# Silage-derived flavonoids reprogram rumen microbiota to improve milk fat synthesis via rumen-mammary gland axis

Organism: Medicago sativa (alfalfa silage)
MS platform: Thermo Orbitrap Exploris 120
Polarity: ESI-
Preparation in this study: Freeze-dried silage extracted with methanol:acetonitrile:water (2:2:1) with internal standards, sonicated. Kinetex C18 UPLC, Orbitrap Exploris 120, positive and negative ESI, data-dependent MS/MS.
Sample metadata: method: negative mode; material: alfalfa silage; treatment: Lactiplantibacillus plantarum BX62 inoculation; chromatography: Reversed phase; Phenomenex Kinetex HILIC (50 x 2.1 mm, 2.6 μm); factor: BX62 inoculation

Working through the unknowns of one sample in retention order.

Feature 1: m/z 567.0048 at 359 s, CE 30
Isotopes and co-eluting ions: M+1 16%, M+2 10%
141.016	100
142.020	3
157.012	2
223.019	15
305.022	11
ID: Probably not a sample metabolite as such: salt cluster ion, C12H21O16PNa5-. (p = 0.65)

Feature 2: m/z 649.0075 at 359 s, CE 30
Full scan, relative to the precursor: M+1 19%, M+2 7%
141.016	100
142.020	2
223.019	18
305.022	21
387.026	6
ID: Probably not a sample metabolite as such: salt cluster ion, C14H24O18PNa6-. (p = 0.87)

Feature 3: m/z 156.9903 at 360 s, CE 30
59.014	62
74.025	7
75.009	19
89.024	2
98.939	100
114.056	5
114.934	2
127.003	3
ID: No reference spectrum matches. No formula scored well. Mass differences fit H3PO4 to 59.014. Small ions: 75.009 C2H3O3-, 59.014 C2H3O2-. The spectrum may be mixed.
